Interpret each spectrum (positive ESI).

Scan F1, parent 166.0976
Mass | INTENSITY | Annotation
80.9492 | 10 | 
83.0581 | 6 | 
84.0614 | 7 | 
89.0569 | 9 | 
108.0355 | 7 | 
121.9741 | 5 | 
124.0876 | 42 | C6H10N3+
125.0692 | 7 | 
137.9212 | 5 | 
148.0868 | 7 | C8H10N3+
166.0979 | 100 | precursor
Annotation: Ion C8H12N3O+, likely [M+H]+ of C8H11N3O; structure open. A better scan would help confirm this. tR 12.4 min.

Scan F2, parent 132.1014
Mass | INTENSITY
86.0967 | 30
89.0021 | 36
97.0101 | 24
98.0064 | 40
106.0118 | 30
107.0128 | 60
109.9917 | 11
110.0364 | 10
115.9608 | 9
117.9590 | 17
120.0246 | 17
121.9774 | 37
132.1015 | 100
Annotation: Ion C6H14NO2+, likely [M+H]+ of C6H13NO2; structure open. Some main peaks are unassigned, so the spectrum may be mixed. tR 12.1 min.

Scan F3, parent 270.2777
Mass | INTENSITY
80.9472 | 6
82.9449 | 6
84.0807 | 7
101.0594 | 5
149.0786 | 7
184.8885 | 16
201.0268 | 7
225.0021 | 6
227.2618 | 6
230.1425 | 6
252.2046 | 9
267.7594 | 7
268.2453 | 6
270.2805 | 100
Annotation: Ion formula probably C17H36NO+. A better scan would help confirm this. tR 12.1 min.

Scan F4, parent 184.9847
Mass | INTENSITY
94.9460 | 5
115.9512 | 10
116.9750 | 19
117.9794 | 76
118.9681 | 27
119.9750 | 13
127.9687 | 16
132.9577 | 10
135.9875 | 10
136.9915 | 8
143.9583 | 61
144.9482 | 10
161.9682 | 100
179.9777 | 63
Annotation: Likely inorganic or metal-containing ion. tR 12.3 min.

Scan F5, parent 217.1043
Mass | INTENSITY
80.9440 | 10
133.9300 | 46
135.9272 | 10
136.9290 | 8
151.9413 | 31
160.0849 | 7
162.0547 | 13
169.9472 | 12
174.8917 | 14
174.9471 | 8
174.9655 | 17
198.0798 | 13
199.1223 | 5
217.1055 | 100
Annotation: Likely inorganic or metal-containing ion. A better scan would help confirm this. tR 12.0 min.

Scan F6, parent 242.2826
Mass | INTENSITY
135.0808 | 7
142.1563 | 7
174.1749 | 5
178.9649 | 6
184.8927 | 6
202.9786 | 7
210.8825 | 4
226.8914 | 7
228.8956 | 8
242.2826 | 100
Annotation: The ion is C16H36N+. A better scan would help confirm this. tR 12.3 min.

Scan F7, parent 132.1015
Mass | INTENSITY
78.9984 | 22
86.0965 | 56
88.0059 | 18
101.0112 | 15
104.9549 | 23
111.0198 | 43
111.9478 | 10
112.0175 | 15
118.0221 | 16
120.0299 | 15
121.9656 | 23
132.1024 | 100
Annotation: Ion C6H14NO2+, likely [M+H]+ of C6H13NO2; structure open. Some main peaks are unassigned, so the spectrum may be mixed. tR 12.4 min.

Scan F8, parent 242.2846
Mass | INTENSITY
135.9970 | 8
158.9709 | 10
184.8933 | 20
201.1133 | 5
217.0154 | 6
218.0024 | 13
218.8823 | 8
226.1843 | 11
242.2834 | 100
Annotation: Ion formula probably C16H36N+. tR 12.0 min.

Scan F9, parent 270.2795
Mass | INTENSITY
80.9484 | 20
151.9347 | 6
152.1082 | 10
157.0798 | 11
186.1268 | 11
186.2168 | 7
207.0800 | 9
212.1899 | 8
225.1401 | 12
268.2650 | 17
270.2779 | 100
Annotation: Ion formula probably C17H36NO+. A better scan would help confirm this. tR 12.3 min.

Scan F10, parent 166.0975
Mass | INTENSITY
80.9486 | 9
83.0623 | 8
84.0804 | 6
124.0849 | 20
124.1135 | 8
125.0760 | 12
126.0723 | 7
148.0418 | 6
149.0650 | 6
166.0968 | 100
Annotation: Ion formula probably C8H12N3O+. A better scan would help confirm this. tR 12.3 min.

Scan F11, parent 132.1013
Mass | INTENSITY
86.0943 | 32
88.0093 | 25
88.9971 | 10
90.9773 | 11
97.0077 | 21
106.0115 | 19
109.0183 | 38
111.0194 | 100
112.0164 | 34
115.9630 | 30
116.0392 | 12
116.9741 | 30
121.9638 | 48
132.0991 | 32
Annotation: Ion formula probably C6H14NO2+. Some main peaks are unassigned, so the spectrum may be mixed. tR 12.0 min.

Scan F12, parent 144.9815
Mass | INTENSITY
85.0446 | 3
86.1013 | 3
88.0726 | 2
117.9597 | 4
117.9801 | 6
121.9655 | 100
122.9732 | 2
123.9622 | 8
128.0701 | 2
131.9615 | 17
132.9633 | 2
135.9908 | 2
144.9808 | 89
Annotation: Likely inorganic or metal-containing ion. tR 12.4 min.

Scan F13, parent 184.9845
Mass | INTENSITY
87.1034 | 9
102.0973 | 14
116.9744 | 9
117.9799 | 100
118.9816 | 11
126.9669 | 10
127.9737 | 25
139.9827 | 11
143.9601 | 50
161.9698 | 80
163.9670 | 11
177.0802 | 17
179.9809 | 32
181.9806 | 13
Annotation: Likely inorganic or metal-containing ion. tR 12.3 min.

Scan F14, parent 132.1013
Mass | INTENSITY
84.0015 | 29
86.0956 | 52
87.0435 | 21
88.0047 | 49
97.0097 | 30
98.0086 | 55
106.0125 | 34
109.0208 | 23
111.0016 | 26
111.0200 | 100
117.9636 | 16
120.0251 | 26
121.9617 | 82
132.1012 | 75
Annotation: Ion C6H14NO2+, likely [M+H]+ of C6H13NO2; structure open. Some main peaks are unassigned, so the spectrum may be mixed. tR 12.1 min.

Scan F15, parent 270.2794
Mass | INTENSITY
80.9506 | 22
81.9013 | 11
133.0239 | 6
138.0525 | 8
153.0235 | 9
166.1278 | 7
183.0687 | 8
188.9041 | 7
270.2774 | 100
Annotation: Ion formula probably C17H36NO+. A better scan would help confirm this. tR 12.1 min.

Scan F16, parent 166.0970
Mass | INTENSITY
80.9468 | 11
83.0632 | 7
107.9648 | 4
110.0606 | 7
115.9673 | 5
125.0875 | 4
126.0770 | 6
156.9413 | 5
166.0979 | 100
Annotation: Ion formula probably C8H12N3O+. A better scan would help confirm this. tR 12.3 min.

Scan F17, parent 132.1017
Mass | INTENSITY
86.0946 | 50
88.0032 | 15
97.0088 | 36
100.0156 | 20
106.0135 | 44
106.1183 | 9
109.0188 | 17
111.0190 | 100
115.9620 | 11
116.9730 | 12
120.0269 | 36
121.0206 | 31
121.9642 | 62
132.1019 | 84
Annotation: The ion is C6H14NO2+. Some main peaks are unassigned, so the spectrum may be mixed. tR 12.1 min.

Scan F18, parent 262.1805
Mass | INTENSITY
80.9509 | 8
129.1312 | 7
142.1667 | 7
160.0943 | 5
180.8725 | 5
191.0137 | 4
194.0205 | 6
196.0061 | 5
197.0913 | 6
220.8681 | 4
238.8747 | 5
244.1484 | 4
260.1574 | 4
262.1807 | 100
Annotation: The ion is C16H24NO2+. A better scan would help confirm this. tR 12.1 min.

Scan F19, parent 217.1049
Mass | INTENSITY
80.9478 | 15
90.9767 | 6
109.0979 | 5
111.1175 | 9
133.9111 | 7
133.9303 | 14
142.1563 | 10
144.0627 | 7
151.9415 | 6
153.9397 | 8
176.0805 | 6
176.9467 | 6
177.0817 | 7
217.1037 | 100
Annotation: Likely inorganic or metal-containing ion. A better scan would help confirm this. tR 12.1 min.

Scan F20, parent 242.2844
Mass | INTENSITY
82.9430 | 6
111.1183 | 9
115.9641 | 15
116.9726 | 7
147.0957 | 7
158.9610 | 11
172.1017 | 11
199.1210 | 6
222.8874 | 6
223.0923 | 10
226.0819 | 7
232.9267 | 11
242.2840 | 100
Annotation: Ion formula probably C16H36N+. tR 12.3 min.

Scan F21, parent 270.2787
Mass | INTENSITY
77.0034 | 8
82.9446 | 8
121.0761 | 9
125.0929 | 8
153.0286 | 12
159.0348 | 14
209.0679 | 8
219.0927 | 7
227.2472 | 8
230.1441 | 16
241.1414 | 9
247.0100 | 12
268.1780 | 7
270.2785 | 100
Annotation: Ion formula probably C17H36NO+. A better scan would help confirm this. tR 12.0 min.

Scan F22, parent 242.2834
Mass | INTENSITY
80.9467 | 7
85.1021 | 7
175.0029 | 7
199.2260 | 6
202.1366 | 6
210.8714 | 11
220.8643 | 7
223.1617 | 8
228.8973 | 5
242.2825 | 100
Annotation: Ion formula probably C16H36N+. tR 12.4 min.

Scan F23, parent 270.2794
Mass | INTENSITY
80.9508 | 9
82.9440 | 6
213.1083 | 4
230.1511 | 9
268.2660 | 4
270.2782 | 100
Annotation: Ion formula probably C17H36NO+. A better scan would help confirm this. tR 12.2 min.

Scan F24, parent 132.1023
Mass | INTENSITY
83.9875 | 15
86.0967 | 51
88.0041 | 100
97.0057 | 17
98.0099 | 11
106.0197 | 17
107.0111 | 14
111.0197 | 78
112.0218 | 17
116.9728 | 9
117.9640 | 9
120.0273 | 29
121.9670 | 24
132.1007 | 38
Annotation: The ion is C6H14NO2+. Some main peaks are unassigned, so the spectrum may be mixed. tR 12.1 min.

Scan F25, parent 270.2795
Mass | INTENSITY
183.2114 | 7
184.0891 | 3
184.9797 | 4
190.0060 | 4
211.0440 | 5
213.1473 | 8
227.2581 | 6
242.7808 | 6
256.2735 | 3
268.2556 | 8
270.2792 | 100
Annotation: Ion formula probably C17H36NO+. A better scan would help confirm this. tR 12.4 min.

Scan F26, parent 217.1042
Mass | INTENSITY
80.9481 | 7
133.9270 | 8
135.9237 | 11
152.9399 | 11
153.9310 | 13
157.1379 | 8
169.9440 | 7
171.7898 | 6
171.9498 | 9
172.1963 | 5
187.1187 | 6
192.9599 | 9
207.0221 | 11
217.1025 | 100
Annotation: Likely inorganic or metal-containing ion. A better scan would help confirm this. tR 12.1 min.

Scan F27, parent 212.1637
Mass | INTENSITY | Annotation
80.9471 | 11 | 
85.0644 | 10 | C5H9O+
98.1035 | 8 | 
130.0849 | 100 | C6H12NO2+
131.0857 | 10 | 
133.1002 | 10 | C10H13+
149.9357 | 7 | 
169.0782 | 8 | 
172.9582 | 17 | 
193.1165 | 9 | 
206.9433 | 8 | 
212.1640 | 90 | precursor
Annotation: Ion C12H22NO2+, likely [M+H]+ of C12H21NO2; structure open. A better scan would help confirm this. tR 12.3 min.
Candidates for C12H21NO2 [M+H]+, with the chance of each: 1-(cyclohexylamino)cyclopentane-1-carboxylic acid, O=C(O)C1(NC2CCCCC2)CCCC1 13%; cyclohexyl piperidine-2-carboxylate, O=C(OC1CCCCC1)C1CCCCN1 4%; cyclohexyl piperidine-1-carboxylate, O=C(OC1CCCCC1)N1CCCCC1 3%; not listed 80%

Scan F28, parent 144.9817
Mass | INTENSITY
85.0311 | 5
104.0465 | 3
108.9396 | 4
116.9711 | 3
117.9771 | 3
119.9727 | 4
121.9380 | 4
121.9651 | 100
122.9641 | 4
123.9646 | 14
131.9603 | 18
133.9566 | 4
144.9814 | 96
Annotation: Likely inorganic or metal-containing ion. tR 12.4 min.

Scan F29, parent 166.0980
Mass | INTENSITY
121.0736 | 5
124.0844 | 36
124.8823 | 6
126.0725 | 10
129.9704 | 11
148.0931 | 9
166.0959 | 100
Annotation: Ion formula probably C8H12N3O+. A better scan would help confirm this. tR 12.4 min.

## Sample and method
Instrument: maXis
Sample: run type: blank
Study: CalTech murine model autism study
Accession: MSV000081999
